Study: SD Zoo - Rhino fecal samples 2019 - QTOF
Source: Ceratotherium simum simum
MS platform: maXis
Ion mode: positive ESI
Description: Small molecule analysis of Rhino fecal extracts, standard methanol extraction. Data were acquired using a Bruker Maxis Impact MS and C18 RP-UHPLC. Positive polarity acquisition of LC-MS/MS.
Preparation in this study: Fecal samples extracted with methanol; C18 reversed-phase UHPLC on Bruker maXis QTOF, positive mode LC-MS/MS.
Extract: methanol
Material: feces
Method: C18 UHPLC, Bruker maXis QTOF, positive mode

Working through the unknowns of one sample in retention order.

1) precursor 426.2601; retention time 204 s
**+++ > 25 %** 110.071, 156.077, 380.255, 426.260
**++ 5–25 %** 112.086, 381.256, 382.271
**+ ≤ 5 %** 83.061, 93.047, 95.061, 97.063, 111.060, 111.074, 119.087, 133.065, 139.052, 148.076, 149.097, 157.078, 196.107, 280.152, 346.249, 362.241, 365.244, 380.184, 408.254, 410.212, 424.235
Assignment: Ion C21H36N3O6+, likely [M+H]+ of C21H35N3O6; structure open. Likely class: Carboxylic acids and derivatives. (p = 0.87).
Assigned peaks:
83.061 C4H7N2+
95.061 C5H7N2+
110.071 C5H8N3+
156.077 C6H10N3O2+
380.255 C20H34N3O4+ loss of CH2O2
382.271 C20H36N3O4+ loss of CO2
426.260 C21H36N3O6+ (precursor)

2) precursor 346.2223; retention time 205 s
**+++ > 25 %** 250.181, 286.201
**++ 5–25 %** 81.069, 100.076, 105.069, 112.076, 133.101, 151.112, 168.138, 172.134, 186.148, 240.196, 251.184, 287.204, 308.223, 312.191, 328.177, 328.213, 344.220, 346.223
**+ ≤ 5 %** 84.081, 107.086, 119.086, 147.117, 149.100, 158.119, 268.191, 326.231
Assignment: Ion C17H32NO6+, likely [M+H]+ of C17H31NO6; structure open.

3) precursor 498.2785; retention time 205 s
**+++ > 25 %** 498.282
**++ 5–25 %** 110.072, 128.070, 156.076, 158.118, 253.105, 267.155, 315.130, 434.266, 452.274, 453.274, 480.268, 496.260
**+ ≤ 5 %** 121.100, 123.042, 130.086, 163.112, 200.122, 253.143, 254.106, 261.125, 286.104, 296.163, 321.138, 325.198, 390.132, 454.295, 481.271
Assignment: Neutral losses: H2O to 480.268, CH2O2 to 452.274. By mass alone: 163.112 C11H15O+, 158.118 C8H16NO2+, 130.086 C6H12NO2+, 128.070 C6H10NO2+, 110.072 C5H8N3+. Possible markers: 110.072 (histidine immonium).

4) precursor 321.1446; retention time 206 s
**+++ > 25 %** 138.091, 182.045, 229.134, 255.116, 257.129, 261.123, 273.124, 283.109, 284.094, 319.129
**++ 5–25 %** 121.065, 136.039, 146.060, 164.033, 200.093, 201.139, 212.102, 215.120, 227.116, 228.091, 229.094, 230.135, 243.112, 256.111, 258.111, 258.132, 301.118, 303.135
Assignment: Best ion formula, uncertain: C16H21N2O5+. (p = 0.55).
Assigned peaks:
121.065 C8H9O+
136.039 C7H6NO2+
138.091 C8H12NO+
146.060 C9H8NO+
182.045 C8H8NO4+
201.139 C13H17N2+
227.116 C11H17NO4+•
228.091 C13H12N2O2+•
229.134 C14H17N2O+ loss of C2H4O4
257.129 C15H17N2O2+ loss of CH2O2 + H2O
261.123 C14H17N2O3+ loss of C2H4O2
273.124 C15H17N2O3+ loss of CH4O2
303.135 C16H19N2O4+ loss of H2O

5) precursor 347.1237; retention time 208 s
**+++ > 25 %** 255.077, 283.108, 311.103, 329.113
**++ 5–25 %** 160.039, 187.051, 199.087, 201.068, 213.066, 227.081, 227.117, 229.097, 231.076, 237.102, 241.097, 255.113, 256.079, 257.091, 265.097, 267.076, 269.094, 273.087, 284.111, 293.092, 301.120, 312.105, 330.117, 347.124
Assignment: Ion C17H19N2O6+, likely [M+H]+ of C17H18N2O6; structure open. (p = 0.86).
Assigned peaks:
160.039 C9H6NO2+
187.051 C10H7N2O2+
199.087 C12H11N2O+
213.066 C12H9N2O2+
227.081 C13H11N2O2+
229.097 C13H13N2O2+
241.097 C14H13N2O2+
255.077 C14H11N2O3+ loss of C3H8O3
255.113 C15H15N2O2+ loss of C2H4O4
269.094 C15H13N2O3+ loss of C2H6O3
273.087 C14H13N2O4+ loss of C3H6O2
283.108 C16H15N2O3+ loss of CH2O2 + H2O
293.092 C17H13N2O3+ loss of 3 H2O
301.120 C16H17N2O4+ loss of CH2O2
311.103 C17H15N2O4+ loss of 2 H2O
329.113 C17H17N2O5+ loss of H2O
347.124 C17H19N2O6+ (precursor)
Candidates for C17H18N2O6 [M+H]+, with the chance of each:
0.20 O=Cc1cc(CCC(=O)O)c(Cc2[nH]c(C=O)cc2CCC(=O)O)[nH]1
0.80 other

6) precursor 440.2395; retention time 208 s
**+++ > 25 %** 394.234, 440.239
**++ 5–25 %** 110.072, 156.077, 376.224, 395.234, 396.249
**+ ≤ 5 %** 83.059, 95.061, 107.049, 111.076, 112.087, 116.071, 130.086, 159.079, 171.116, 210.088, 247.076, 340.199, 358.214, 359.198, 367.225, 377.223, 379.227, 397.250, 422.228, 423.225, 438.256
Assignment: Ion C21H34N3O7+, likely [M+H]+ of C21H33N3O7; structure open. (p = 0.85).
Assigned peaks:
95.061 C5H7N2+
110.072 C5H8N3+
156.077 C6H10N3O2+
376.224 C20H30N3O4+ loss of CH2O2 + H2O
394.234 C20H32N3O5+ loss of CH2O2
396.249 C20H34N3O5+ loss of CO2
440.239 C21H34N3O7+ (precursor)

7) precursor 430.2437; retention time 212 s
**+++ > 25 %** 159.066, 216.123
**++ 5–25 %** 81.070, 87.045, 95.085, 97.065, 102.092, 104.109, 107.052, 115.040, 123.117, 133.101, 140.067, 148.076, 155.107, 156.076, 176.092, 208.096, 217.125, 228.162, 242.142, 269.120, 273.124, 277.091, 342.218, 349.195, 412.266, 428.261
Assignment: Best ion formula, uncertain: C21H36NO8+. (p = 0.80).
Assigned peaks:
81.070 C6H9+
87.045 C4H7O2+
97.065 C6H9O+
102.092 C5H12NO+
115.040 C5H7O3+
123.117 C9H15+
133.101 C10H13+
148.076 C9H10NO+
155.107 C9H15O2+
159.066 C7H11O4+
176.092 C7H14NO4+
216.123 C10H18NO4+

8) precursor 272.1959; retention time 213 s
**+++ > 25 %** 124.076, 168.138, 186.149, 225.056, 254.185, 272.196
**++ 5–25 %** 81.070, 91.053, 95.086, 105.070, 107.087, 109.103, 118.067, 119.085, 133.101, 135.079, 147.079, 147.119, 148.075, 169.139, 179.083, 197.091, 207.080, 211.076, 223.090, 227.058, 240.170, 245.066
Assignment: Neutral losses: H2O to 254.185, CH4O to 240.170. By mass alone: 168.138 C10H18NO+, 124.076 C7H10NO+, 81.070 C6H9+.

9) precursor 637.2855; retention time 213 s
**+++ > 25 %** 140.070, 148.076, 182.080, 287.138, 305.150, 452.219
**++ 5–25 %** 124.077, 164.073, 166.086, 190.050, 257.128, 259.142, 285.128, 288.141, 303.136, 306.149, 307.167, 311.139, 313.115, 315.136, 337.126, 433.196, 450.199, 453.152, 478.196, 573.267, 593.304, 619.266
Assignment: Ion C33H41N4O9+, likely [M+H]+ of C33H40N4O9; structure open. This scan alone may not settle the call. (p = 0.83).
Assigned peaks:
124.077 C7H10NO+
148.076 C9H10NO+
166.086 C9H12NO2+
182.080 C7H10N4O2+•
190.050 C10H8NO3+
285.128 C21H17O+
305.150 C16H21N2O4+
307.167 C16H23N2O4+
311.139 C18H19N2O3+
313.115 C12H17N4O6+
315.136 C17H19N2O4+
337.126 C12H21N2O9+
452.219 C25H30N3O5+

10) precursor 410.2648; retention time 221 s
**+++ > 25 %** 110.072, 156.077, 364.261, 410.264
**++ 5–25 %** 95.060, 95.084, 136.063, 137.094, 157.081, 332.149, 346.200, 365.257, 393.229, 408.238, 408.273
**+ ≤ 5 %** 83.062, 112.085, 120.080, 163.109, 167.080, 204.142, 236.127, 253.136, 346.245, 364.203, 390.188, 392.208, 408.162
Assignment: Ion C21H36N3O5+, likely [M+H]+ of C21H35N3O5; structure open. Likely class: Carboxylic acids and derivatives. (p = 0.72).
Assigned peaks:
95.060 C5H7N2+
110.072 C5H8N3+
120.080 C8H10N+
156.077 C6H10N3O2+
163.109 C6H15N2O3+
364.261 C20H34N3O3+ loss of CH2O2
410.264 C21H36N3O5+ (precursor)
Candidates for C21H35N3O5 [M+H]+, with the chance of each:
0.12 O=C(O)CCCCCCCCCCCCCC(=O)NC(Cc1cnc[nH]1)C(=O)O (in silico)
0.88 other

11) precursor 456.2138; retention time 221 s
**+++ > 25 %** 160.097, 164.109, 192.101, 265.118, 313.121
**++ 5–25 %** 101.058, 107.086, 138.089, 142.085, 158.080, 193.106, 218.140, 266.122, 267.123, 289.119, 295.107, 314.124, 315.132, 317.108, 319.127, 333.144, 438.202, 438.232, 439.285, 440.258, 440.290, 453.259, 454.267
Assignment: Best ion formula, uncertain: C24H30N3O6+. This scan alone may not settle the call.

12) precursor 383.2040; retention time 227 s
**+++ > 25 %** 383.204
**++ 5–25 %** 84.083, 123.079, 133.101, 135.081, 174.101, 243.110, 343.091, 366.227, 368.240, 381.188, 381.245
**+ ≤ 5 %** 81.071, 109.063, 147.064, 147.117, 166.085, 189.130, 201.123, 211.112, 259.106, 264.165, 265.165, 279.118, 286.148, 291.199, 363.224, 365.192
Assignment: Best ion formula, uncertain: C24H31O2S+. This scan alone may not settle the call.

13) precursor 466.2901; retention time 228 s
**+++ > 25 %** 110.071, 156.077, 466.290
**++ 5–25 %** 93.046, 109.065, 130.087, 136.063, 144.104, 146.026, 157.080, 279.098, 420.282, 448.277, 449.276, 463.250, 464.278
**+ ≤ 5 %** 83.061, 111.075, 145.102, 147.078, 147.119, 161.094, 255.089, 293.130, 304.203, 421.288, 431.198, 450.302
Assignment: Ion C24H40N3O6+, likely [M+H]+ of C24H39N3O6; structure open. This scan alone may not settle the call. (p = 0.70).
Assigned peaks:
83.061 C4H7N2+
93.046 C5H5N2+
109.065 C7H9O+
110.071 C5H8N3+
130.087 C6H12NO2+
145.102 C11H13+
156.077 C6H10N3O2+
279.098 C13H15N2O5+
304.203 C17H26N3O2+
466.290 C24H40N3O6+ (precursor)

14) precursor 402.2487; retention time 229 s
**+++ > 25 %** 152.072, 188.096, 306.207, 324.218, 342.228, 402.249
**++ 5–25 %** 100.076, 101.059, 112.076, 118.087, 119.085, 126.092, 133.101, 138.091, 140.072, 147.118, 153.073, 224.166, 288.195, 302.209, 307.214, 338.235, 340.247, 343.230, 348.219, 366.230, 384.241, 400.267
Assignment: Ion C20H36NO7+, likely [M+H]+ of C20H35NO7; structure open. (p = 0.82).
Assigned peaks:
100.076 C5H10NO+
101.059 C5H9O2+
112.076 C6H10NO+
118.087 C5H12NO2+
119.085 C9H11+
126.092 C7H12NO+
133.101 C10H13+
138.091 C8H12NO+
147.118 C11H15+
152.072 C8H10NO2+
224.166 C13H22NO2+
306.207 C18H28NO3+ loss of C2H8O4
324.218 C18H30NO4+ loss of C2H6O3
342.228 C18H32NO5+ loss of C2H4O2
348.219 C20H30NO4+ loss of 3 H2O
366.230 C20H32NO5+ loss of 2 H2O
402.249 C20H36NO7+ (precursor)

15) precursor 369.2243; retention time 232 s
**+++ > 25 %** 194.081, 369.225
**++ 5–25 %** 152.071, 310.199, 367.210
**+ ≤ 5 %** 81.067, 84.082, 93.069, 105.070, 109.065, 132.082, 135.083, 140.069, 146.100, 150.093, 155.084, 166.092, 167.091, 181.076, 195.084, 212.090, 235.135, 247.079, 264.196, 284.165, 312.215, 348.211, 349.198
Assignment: By mass alone: 152.071 C8H10NO2+, 132.082 C9H10N+, 105.070 C8H9+, 84.082 C5H10N+.

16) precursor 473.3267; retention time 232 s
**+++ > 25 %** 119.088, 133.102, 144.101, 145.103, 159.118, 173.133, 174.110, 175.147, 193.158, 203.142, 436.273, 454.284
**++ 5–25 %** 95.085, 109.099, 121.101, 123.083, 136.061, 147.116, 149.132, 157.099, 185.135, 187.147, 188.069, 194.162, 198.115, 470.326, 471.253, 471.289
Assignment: Best ion formula, uncertain: C29H45O5+.

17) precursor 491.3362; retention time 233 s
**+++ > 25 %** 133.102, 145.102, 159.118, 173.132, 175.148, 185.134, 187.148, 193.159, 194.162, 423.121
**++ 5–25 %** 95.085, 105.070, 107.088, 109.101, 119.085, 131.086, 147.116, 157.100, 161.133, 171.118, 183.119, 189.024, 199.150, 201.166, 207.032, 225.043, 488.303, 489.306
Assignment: By mass alone: 173.132 C13H17+, 161.133 C12H17+, 145.102 C11H13+, 133.102 C10H13+, 131.086 C10H11+, 109.101 C8H13+, 105.070 C8H9+.

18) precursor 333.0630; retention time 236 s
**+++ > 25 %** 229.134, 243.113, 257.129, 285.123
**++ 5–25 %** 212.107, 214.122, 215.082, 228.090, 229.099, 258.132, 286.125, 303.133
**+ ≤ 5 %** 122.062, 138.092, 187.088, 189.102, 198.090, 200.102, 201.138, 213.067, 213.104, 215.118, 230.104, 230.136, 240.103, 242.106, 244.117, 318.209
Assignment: Composition C12H14N4NaO4S+; not identified further. Another ion of the same compound would help confirm this. Some main peaks are unassigned, so the spectrum may be mixed.

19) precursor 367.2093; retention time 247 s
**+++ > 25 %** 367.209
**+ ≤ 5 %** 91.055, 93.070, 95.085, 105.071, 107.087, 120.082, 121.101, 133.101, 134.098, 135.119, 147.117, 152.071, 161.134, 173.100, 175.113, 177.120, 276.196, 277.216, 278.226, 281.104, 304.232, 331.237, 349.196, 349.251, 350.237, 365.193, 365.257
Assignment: By mass alone: 152.071 C8H10NO2+, 147.117 C11H15+, 121.101 C9H13+, 95.085 C7H11+, 93.070 C7H9+, 91.055 C7H7+. Possible markers: 91.055 (benzyl or tropylium).
